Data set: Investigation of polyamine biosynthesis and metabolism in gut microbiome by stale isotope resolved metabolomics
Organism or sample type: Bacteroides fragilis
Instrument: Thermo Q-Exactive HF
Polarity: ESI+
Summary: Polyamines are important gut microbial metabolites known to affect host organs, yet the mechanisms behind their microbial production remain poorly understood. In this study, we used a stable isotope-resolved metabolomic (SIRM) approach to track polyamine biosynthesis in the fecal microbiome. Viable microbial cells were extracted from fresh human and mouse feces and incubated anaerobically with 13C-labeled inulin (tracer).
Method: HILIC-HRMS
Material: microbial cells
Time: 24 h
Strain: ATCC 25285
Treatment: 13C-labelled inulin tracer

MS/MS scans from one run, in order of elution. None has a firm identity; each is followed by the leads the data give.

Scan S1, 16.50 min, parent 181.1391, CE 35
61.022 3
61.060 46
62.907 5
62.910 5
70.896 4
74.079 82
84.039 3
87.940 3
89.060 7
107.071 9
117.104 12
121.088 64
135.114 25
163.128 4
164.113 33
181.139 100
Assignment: Mass differences fit NH3 to 164.113. No confident formula. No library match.

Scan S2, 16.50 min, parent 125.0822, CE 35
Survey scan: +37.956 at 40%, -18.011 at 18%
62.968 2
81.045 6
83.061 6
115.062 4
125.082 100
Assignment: Fragments: 83.061 C4H7N2+, 81.045 C4H5N2+. Ion C5H9N4+, likely [M+H]+ of C5H8N4; structure open. Confidence 0.76.

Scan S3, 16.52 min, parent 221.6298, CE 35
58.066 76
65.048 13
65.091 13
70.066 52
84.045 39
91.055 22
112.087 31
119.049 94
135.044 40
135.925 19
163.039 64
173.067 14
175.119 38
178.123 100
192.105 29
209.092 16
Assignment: No confident formula. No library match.

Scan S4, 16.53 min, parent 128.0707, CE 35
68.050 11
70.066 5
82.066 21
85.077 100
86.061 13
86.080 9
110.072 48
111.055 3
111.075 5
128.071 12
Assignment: Peaks explained: 86.061 C4H8NO+, 82.066 C5H8N+, 68.050 C4H6N+. Ion C6H10NO2+, likely [M+H]+ of C6H9NO2; structure open. Some main peaks are unassigned, so the spectrum may be mixed. The spectrum may be mixed.

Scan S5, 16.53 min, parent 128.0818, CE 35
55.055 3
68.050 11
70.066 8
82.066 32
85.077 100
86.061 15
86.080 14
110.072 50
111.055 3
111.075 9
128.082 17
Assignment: Mass differences fit H2O to 110.072, HNCO to 85.077. Peaks explained: 110.072 C5H8N3+, 85.077 C4H9N2+. Ion C5H10N3O+, likely [M+H]+ of C5H9N3O; structure open. Confidence 0.75. The spectrum may be mixed.
Ranked candidates for C5H9N3O [M+H]+: 2-amino-6-methyl-1,4-dihydropyrimidin-4-ol, CC1=CC(O)N=C(N)N1 (0.07); 3,3a,4,5,6,6a-hexahydro-1H-pyrrolo[2,3-d]imidazol-2-one, O=C1NC2CCNC2N1 (0.03); not listed (0.90)

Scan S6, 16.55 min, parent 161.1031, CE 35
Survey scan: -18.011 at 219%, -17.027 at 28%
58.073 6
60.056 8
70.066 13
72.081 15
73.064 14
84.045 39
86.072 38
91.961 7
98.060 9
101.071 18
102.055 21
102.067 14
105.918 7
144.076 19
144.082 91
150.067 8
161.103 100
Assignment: Mass differences fit C2H5NO2 to 86.072. Fragments: 102.067 C3H8N3O+, 102.055 C4H8NO2+, 101.071 C4H9N2O+, 86.072 C3H8N3+, 84.045 C4H6NO+, 72.081 C4H10N+. Ion C5H13N4O2+, likely [M+H]+ of C5H12N4O2; structure open. Confidence 0.83.

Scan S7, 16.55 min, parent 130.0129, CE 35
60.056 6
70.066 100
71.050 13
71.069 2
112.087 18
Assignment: No confident formula. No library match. The spectrum may be mixed.

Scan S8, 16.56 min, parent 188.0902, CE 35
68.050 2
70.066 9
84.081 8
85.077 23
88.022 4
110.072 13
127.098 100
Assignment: By mass alone: 127.098 C5H11N4+, 110.072 C5H8N3+, 85.077 C4H9N2+. No confident formula. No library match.

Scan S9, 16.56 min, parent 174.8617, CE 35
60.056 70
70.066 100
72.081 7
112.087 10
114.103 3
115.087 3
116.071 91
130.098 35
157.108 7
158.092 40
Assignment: No confident formula. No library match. The spectrum may be mixed.

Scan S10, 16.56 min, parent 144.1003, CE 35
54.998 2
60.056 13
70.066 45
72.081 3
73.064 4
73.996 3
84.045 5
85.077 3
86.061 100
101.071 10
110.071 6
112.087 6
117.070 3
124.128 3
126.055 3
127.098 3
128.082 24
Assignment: By mass alone: 128.082 C5H10N3O+, 112.087 C5H10N3+, 101.071 C4H9N2O+, 86.061 C4H8NO+, 84.045 C4H6NO+, 70.066 C4H8N+. No confident formula. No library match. The spectrum may be mixed.

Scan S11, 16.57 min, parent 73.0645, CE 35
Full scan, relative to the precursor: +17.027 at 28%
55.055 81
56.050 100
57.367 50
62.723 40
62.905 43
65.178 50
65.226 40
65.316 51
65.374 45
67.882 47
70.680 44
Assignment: Mass differences fit H2O to 55.055. Tentative composition C4H9O+.

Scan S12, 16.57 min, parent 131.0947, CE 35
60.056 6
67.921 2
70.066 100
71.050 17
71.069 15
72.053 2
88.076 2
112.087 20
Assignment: By mass alone: 71.050 C4H7O+, 70.066 C4H8N+. No confident formula. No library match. The spectrum may be mixed.

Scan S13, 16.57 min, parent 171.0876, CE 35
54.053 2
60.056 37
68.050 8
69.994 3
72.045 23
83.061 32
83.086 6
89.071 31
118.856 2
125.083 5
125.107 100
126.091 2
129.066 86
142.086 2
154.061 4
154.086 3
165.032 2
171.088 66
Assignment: Fragment formulas: 129.066 C5H9N2O2+, 89.071 C3H9N2O+, 83.061 C4H7N2+, 72.045 C3H6NO+. Tentative composition C6H11N4O2+. Confidence 0.83. The spectrum may be mixed.

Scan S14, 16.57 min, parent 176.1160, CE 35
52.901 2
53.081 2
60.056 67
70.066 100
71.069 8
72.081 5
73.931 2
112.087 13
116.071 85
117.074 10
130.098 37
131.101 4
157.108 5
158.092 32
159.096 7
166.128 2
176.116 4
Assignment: By mass alone: 130.098 C5H12N3O+, 116.071 C5H10NO2+, 112.087 C5H10N3+, 72.081 C4H10N+, 70.066 C4H8N+. No confident formula. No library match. The spectrum may be mixed.

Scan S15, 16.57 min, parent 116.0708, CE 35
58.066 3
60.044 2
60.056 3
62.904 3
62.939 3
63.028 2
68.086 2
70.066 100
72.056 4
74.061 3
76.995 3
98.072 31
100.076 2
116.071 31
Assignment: Mass differences fit CH2O2 to 70.066. Likely Proline, O=C(O)C1CCCN1 or a close isomer (C5H9NO2, [M+H]+). Likely class: Carboxylic acids and derivatives. Confidence 0.80.
Ranked candidates for C5H9NO2 [M+H]+: Proline, O=C(O)C1CCCN1 (0.46); not listed (0.54)

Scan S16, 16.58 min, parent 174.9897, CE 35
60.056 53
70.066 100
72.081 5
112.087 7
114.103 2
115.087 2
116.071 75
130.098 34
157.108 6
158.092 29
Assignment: No confident formula. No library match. The spectrum may be mixed.
